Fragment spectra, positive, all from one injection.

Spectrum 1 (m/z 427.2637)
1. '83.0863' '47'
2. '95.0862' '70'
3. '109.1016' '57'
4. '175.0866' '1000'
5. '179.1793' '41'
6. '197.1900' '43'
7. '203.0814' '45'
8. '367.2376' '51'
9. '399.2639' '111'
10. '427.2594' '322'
Small ions: 109.1016 C8H13+, 95.0862 C7H11+. tR 3293 s.

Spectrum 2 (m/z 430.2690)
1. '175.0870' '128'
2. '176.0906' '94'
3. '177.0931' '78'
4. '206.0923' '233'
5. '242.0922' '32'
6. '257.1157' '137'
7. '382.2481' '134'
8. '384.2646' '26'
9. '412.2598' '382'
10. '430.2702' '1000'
Mass differences fit H2O to 412.2598. Tentative formulas, best first: C22H37N3NaO4+ (score 0.20, explains 70%). tR 3294 s.

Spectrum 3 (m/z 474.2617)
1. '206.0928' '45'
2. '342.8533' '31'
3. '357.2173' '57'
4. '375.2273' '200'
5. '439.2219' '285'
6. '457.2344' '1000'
Best ion formula, uncertain: C25H36N3O6+. tR 3294 s.
Annotated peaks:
- 206.0928 C10H12N3O2+
- 457.2344 C25H33N2O6+ (loss of NH3)

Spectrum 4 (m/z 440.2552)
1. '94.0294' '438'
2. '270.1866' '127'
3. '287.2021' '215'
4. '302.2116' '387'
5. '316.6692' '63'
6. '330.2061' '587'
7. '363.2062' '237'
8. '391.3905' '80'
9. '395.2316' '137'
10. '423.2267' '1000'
Tentative formulas, best first: C20H39KN3O5+ (score 0.86, explains 65%); C23H35N3NaO4+ (score 0.12, explains 82%). Top candidate: [M+K]+ of C20H39N3O5. Assuming C20H39KN3O5+: assigned ions: 423.2267 C20H36KN2O5+, 363.2062 C18H32KN2O3+, 330.2061 C15H33KNO4+, 287.2021 C19H27O2+, 270.1866 C18H24NO+, 94.0294 C5H4NO+. tR 3294 s.

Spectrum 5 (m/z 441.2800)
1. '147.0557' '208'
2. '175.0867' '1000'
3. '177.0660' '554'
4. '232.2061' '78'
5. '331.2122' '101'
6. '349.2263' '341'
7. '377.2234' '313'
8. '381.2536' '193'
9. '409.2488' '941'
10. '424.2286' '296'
Small ions: 147.0557 C8H7N2O+. tR 3294 s.

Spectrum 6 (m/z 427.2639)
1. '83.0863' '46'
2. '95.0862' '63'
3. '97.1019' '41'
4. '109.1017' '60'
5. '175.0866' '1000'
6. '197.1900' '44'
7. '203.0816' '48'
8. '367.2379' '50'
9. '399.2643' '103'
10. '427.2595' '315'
Small ions: 109.1017 C8H13+, 95.0862 C7H11+. tR 3295 s.

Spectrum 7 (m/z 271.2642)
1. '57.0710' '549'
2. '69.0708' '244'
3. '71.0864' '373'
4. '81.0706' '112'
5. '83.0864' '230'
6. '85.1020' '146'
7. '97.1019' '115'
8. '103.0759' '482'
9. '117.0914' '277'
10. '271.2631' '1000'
Small ions: 117.0914 C6H13O2+, 103.0759 C5H11O2+, 97.1019 C7H13+, 85.1020 C6H13+, 83.0864 C6H11+, 71.0864 C5H11+, 69.0708 C5H9+. tR 3295 s.

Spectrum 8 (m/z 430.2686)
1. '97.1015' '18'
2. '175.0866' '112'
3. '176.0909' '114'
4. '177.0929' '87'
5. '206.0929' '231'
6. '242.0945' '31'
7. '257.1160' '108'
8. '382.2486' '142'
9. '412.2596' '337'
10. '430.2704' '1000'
Mass differences fit H2O to 412.2596. Small ions: 97.1015 C7H13+. tR 3297 s.

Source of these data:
Organism: Streptomyces coelicolor
Mass spectrometer: Diones UltiMate 3000
Preparation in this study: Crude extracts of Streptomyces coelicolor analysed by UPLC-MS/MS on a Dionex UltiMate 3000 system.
Title: Streptomyces data August 2019
